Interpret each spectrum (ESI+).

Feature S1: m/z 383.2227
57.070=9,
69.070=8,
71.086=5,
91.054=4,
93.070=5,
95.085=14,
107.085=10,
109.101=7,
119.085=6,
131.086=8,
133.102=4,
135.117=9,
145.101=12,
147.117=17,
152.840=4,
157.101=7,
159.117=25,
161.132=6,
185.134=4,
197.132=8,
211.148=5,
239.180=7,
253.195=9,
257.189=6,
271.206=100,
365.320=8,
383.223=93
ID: Tentatively methyl 3-(3-dodecoxy-3-oxopropyl)sulfanylpropanoate, CCCCCCCCCCCCOC(=O)CCSCCC(=O)OC or a related isomer (C19H36O4S, [M+Na]+). Class: Carboxylic acids and derivatives. Another ion of the same compound would help confirm this. RT 505 s.
Peak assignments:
  383.223 C19H36NaO4S+ (precursor)
  271.206 C19H27O+
  257.189 C18H25O+
  253.195 C14H30NaS+
  197.132 C15H17+
  161.132 C12H17+
  159.117 C12H15+
  157.101 C12H13+
  147.117 C11H15+
  145.101 C11H13+
  135.117 C10H15+
  131.086 C10H11+
  119.085 C9H11+
  109.101 C8H13+
  107.085 C8H11+
  95.085 C7H11+
  93.070 C7H9+
  91.054 C7H7+
  71.086 C5H11+
  69.070 C5H9+
  57.070 C4H9+

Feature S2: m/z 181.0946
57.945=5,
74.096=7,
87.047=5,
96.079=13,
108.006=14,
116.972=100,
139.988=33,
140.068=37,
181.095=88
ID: Tentative composition C7H14N2NaO2+. RT 507 s.

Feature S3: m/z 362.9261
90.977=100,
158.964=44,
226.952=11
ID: Likely salt cluster ion: C5H5O10Na6+. RT 508 s.

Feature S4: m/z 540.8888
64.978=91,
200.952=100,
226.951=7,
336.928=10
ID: Likely inorganic or metal-containing ion. RT 514 s.

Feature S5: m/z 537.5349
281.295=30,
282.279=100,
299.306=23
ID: [M+H]+ of C34H68N2O2; probably N-[2-(hexadecanoylamino)ethyl]hexadecanamide, CCCCCCCCCCCCCCCC(=O)NCCNC(=O)CCCCCCCCCCCCCCC or a near isomer. RT 518 s.
Peak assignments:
  299.306 C18H39N2O+
  282.279 C18H36NO+
  281.295 C18H37N2+
Ranked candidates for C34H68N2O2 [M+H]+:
  N-[2-(hexadecanoylamino)ethyl]hexadecanamide, CCCCCCCCCCCCCCCC(=O)NCCNC(=O)CCCCCCCCCCCCCCC, p=73%
  2-hexyl-N-[2-(2-hexyldecanoylamino)ethyl]decanamide, CCCCCCCCC(CCCCCC)C(=O)NCCNC(=O)C(CCCCCC)CCCCCCCC, p=4%
  none of these, p=23%

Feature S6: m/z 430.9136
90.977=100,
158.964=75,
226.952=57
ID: Likely salt cluster ion: C6H6O12Na7+. RT 523 s.

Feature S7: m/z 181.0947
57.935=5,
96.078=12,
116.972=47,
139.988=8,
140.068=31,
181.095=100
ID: Composition C7H14N2NaO2+; not identified further. A better scan would help confirm this. RT 529 s.

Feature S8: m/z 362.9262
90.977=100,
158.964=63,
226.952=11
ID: Likely salt cluster ion: C5H5O10Na6+. RT 531 s.

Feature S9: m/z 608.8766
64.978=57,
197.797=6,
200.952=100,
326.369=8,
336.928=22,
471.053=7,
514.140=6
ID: Likely inorganic or metal-containing ion. RT 540 s.

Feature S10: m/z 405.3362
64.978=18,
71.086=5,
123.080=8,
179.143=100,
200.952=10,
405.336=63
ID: Ion C26H45O3+, likely [M+H]+ of C26H44O3; structure open. RT 542 s.
Peak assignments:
  405.336 C26H45O3+ (precursor)
  179.143 C12H19O+
  123.080 C8H11O+
  71.086 C5H11+
Ranked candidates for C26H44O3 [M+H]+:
  CCCCCc1oc(C=CCCCCCCCCCCCCC(=O)O)c(C)c1C (in silico), p=20%
  none of these, p=80%

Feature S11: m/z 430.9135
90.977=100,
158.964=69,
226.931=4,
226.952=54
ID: Likely salt cluster ion: C6H6O12Na7+. RT 545 s.

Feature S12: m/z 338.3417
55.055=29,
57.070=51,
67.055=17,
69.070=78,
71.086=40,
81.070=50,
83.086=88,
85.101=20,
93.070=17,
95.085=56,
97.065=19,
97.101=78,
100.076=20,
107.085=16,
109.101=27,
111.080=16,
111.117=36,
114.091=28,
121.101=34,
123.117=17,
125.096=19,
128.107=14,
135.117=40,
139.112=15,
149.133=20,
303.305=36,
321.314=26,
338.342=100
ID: Ion C22H44NO+, likely [M+H]+ of C22H43NO; structure open. Class: Fatty Acyls. RT 546 s.
Peak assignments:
  338.342 C22H44NO+ (precursor)
  303.305 C22H39+ (loss of H2O + NH3)
  149.133 C11H17+
  139.112 C9H15O+
  135.117 C10H15+
  128.107 C7H14NO+
  125.096 C8H13O+
  123.117 C9H15+
  121.101 C9H13+
  114.091 C6H12NO+
  111.117 C8H15+
  111.080 C7H11O+
  109.101 C8H13+
  107.085 C8H11+
  100.076 C5H10NO+
  97.101 C7H13+
  97.065 C6H9O+
  95.085 C7H11+
  93.070 C7H9+
  85.101 C6H13+
  83.086 C6H11+
  81.070 C6H9+
  71.086 C5H11+
  69.070 C5H9+
  67.055 C5H7+
  57.070 C4H9+
  55.055 C4H7+

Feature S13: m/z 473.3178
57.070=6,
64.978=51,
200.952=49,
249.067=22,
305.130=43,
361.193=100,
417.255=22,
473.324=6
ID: Precursor loses C4H8 to 417.255. By mass alone: 57.070 C4H9+. Formula: undetermined. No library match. RT 546 s.

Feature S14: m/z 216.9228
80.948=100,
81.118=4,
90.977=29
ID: Likely inorganic or metal-containing ion. RT 547 s.

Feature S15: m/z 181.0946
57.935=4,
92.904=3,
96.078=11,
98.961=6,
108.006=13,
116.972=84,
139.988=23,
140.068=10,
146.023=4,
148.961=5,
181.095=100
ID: Tentative composition C7H14N2NaO2+. RT 551 s.

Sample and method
Source given for the study: environmental samples
Acquired on: Q Exactive
Method: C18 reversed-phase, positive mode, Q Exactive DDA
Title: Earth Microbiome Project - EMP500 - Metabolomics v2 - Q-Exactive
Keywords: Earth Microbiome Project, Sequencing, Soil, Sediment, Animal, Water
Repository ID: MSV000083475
